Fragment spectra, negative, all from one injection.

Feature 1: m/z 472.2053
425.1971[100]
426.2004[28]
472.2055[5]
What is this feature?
The ion is C26H31O8-. The selected precursor is its M+1 isotope peak.

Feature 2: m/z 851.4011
195.0667[5] (C10H11O4-)
329.1759[5] (C20H25O4-)
381.2086[5]
397.2023[6] (C24H29O5-)
407.1865[3]
425.1976[100] (C25H29O6-)
851.4023[3] (C50H59O12- (precursor))
Identity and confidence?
Best ion formula, uncertain: C50H59O12-.

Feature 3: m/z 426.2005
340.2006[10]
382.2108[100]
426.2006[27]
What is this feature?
The ion is C25H29O6-. The selected precursor is its M+1 isotope peak.

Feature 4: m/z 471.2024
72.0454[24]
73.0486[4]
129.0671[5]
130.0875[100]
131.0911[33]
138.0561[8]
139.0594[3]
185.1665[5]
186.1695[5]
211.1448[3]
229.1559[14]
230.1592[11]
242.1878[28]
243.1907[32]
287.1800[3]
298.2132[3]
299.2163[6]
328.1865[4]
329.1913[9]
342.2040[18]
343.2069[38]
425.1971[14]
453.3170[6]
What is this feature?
The ion is C26H31O8-. A better scan would help confirm this.

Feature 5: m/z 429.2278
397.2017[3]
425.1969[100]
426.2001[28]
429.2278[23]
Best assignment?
The ion is C25H33O6-. A better scan would help confirm this. Some main peaks are unassigned, so the spectrum may be mixed.

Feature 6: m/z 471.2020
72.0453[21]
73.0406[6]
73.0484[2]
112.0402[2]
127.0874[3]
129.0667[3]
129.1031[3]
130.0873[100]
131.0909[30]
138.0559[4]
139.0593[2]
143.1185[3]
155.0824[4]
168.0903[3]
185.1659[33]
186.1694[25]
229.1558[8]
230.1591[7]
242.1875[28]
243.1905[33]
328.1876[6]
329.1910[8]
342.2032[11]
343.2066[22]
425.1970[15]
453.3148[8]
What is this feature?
The ion is C26H31O8-. A better scan would help confirm this.

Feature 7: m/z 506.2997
130.0874[16] (C6H12NO2-)
242.1877[7] (C12H24N3O2-)
328.1886[3]
470.3236[100] (C24H44N3O6- (loss of HCl))
What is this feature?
Best ion formula, uncertain: C24H45ClN3O6-.

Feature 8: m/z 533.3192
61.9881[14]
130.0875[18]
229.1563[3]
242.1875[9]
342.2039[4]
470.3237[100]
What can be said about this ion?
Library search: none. Formula candidates: C24H45N4O9- (100% of fragment height). Low-mass fragments fit 130.0875 C6H12NO2-.

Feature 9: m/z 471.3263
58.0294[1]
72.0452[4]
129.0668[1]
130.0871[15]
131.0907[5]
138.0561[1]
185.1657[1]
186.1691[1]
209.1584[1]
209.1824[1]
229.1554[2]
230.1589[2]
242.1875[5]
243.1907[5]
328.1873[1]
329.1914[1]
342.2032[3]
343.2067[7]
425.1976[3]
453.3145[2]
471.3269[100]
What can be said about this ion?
Likely formula C24H45N3O6 ([M-H]-, ion C24H44N3O6-). The selected precursor is its M+1 isotope peak.

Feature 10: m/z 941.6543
130.0867[10] (C6H12NO2-)
242.1868[4]
328.1877[4] (C15H26N3O5-)
470.3237[100] (C24H44N3O6-)
Best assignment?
Best ion formula, uncertain: C48H89N6O12-. This ion alone may not settle the call.

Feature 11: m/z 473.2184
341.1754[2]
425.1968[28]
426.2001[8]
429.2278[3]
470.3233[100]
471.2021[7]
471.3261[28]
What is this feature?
Best ion formula, uncertain: C26H33O8-. A better scan would help confirm this. Some main peaks are unassigned, so the spectrum may be mixed.

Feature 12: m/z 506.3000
72.0453[3]
130.0876[26] (C6H12NO2-)
229.1551[4]
242.1876[12] (C12H24N3O2-)
328.1896[5] (C14H31ClNO5- (loss of C10H14N2O))
342.2037[3]
470.3239[100] (C24H44N3O6- (loss of HCl))
Annotation?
Best ion formula, uncertain: C24H45ClN3O6-.

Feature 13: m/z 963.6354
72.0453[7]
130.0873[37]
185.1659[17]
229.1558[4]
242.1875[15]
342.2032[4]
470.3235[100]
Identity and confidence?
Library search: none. No confident formula. Low-mass fragments fit 130.0873 C6H12NO2-, 72.0453 C3H6NO-.

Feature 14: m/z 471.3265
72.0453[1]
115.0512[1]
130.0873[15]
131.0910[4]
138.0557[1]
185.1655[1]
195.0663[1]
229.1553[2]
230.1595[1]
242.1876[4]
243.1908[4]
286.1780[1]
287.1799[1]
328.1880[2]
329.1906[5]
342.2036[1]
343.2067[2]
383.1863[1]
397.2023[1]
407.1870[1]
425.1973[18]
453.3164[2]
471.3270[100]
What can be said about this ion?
The ion is C24H44N3O6-. The selected precursor is its M+1 isotope peak.

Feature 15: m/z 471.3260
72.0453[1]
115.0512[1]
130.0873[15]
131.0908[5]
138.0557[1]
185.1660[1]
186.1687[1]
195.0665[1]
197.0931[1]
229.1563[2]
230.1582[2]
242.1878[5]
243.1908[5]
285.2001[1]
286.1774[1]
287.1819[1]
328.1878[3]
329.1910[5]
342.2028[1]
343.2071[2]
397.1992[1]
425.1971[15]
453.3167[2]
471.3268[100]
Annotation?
Best ion formula, uncertain: C24H44N3O6-. The selected precursor is its M+1 isotope peak.

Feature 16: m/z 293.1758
136.0895[14] (C9H12O-•)
192.1159[18] (C12H16O2-•)
193.1600[100] (C13H21O- (loss of C4H4O3))
249.1862[44] (C16H25O2- (loss of CO2))
293.1761[97] (C17H25O4- (precursor))
Annotation?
Likely formula C17H26O4 ([M-H]-, ion C17H25O4-).

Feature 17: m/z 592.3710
88.0403[8] (C3H6NO2-)
115.0877[2] (C5H11N2O-)
154.0985[3] (C7H12N3O-)
159.0775[2] (C6H11N2O3-)
172.1094[3] (C7H14N3O2-)
193.1346[3] (C11H17N2O-)
210.1617[2] (C11H20N3O-)
228.1718[4] (C11H22N3O2-)
267.1823[2]
285.1939[2] (C13H25N4O3-)
309.1938[2] (C15H25N4O3-)
318.2191[3] (C18H28N3O2-)
327.2038[16] (C15H27N4O4-)
336.2301[3] (C18H30N3O3-)
341.2196[3] (C16H29N4O4-)
410.2416[3] (C19H32N5O5- (loss of C11H18O2))
467.3242[5] (C24H43N4O5- (loss of C6H7NO2))
592.3729[100] (C30H50N5O7- (precursor))
Identity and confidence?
Likely formula C30H51N5O7 ([M-H]-, ion C30H50N5O7-).

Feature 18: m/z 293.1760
136.0895[14] (C9H12O-•)
192.1159[17] (C12H16O2-•)
193.1600[99] (C13H21O- (loss of C4H4O3))
249.1863[42] (C16H25O2- (loss of CO2))
293.1763[100] (C17H25O4- (precursor))
Annotation?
Likely formula C17H26O4 ([M-H]-, ion C17H25O4-).

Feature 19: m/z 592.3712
88.0404[9] (C3H6NO2-)
98.0248[2] (C4H4NO2-)
115.0514[2] (C4H7N2O2-)
115.0878[2] (C5H11N2O-)
154.0987[3] (C7H12N3O-)
159.0775[3] (C6H11N2O3-)
172.1094[3] (C7H14N3O2-)
193.1348[3] (C11H17N2O-)
210.1612[2] (C11H20N3O-)
228.1719[5] (C11H22N3O2-)
267.1820[2]
285.1934[2] (C13H25N4O3-)
309.1932[2] (C15H25N4O3-)
318.2190[4] (C18H28N3O2-)
327.2037[17] (C15H27N4O4-)
336.2294[3] (C18H30N3O3-)
341.2192[3] (C16H29N4O4-)
410.2413[3] (C19H32N5O5- (loss of C11H18O2))
467.3243[6] (C24H43N4O5- (loss of C6H7NO2))
592.3724[100] (C30H50N5O7- (precursor))
Annotation?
Likely formula C30H51N5O7 ([M-H]-, ion C30H50N5O7-).
